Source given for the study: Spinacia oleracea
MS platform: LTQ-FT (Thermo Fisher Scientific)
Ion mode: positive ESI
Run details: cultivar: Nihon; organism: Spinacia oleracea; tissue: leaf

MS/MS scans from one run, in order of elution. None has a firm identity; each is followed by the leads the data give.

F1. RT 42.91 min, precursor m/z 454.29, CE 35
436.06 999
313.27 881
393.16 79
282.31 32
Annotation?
Tentative composition C21H45NO7P+. This scan alone may not settle the call.

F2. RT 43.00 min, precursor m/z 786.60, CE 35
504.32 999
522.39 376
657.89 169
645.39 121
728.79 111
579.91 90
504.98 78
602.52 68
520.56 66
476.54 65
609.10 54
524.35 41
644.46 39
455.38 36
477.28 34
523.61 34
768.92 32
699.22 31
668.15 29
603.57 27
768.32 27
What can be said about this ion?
Tentative composition C44H85NO8P+. Confidence 0.61.

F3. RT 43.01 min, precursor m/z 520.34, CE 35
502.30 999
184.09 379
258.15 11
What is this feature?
Tentative composition C26H51NO7P+. This scan alone may not settle the call. Confidence 0.70.

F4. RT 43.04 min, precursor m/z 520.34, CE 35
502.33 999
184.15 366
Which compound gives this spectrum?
Tentative composition C26H51NO7P+. This scan alone may not settle the call. Confidence 0.70.

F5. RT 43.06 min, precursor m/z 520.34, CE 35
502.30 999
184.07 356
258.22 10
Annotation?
Tentative composition C26H51NO7P+. Confidence 0.72.

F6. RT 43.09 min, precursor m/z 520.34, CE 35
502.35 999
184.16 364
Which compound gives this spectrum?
Tentative composition C26H51NO7P+. This scan alone may not settle the call.

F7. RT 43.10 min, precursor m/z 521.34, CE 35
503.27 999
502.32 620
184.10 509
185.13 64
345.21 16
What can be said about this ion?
Tentative composition C26H51NO7P+. The selected precursor is its M+1 isotope peak.

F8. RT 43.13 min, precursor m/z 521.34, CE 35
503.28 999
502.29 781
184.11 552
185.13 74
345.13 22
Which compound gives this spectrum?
Tentative composition C26H51NO7P+. The selected precursor is its M+1 isotope peak.

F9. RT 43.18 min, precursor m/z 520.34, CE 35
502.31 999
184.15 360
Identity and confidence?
Tentative composition C26H51NO7P+. This scan alone may not settle the call. Confidence 0.70.

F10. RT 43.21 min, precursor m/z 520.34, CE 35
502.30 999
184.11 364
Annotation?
Tentative composition C26H51NO7P+. This scan alone may not settle the call. Confidence 0.70.

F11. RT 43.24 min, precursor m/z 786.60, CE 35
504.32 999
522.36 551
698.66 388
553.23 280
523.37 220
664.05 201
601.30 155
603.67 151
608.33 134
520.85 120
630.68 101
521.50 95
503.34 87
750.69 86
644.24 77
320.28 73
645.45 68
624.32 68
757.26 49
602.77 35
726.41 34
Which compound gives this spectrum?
Tentative composition C44H85NO8P+. Confidence 0.61.

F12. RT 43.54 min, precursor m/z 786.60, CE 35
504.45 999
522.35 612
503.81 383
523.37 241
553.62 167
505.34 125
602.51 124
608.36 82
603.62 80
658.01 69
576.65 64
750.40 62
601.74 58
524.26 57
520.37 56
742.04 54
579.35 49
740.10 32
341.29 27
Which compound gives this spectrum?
Tentative composition C44H85NO8P+. Confidence 0.61.

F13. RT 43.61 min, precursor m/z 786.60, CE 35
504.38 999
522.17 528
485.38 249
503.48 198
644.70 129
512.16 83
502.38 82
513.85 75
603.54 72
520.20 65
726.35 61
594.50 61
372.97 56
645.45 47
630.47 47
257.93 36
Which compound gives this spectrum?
Tentative composition C44H85NO8P+. Confidence 0.64.

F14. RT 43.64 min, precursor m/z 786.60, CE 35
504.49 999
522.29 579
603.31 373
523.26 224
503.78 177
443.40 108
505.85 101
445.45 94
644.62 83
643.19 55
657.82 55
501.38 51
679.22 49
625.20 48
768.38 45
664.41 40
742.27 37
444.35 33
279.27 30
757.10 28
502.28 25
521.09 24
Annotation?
Tentative composition C44H85NO8P+.

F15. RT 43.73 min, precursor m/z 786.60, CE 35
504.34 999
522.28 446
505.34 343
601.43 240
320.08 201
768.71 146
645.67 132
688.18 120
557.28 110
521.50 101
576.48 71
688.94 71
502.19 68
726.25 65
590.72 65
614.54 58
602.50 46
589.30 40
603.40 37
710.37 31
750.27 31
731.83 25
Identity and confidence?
Tentative composition C44H85NO8P+.

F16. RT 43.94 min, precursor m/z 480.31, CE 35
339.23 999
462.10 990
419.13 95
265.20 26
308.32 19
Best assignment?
Tentative composition C23H47NO7P+. This scan alone may not settle the call. Confidence 0.70.

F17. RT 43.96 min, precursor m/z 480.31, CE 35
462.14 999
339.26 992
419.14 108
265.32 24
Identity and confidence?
Tentative composition C23H47NO7P+. This scan alone may not settle the call.

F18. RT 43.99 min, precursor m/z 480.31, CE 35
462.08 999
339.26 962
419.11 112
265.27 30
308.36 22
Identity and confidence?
Tentative composition C23H47NO7P+. This scan alone may not settle the call.

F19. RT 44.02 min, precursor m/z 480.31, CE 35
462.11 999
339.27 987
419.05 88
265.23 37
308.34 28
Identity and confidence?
Tentative composition C23H47NO7P+. This scan alone may not settle the call.

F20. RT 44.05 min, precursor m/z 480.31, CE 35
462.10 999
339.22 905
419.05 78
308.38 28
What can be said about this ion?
Tentative composition C23H47NO7P+. This scan alone may not settle the call.

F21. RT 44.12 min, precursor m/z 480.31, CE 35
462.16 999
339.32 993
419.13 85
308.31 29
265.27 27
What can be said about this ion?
Tentative composition C23H47NO7P+. This scan alone may not settle the call.

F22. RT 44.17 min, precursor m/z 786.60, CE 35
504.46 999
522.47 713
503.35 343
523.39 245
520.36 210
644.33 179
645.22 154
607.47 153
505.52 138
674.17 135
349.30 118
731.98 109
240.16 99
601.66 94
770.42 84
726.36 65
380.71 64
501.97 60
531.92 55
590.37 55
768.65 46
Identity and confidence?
Tentative composition C44H85NO8P+. Confidence 0.61.
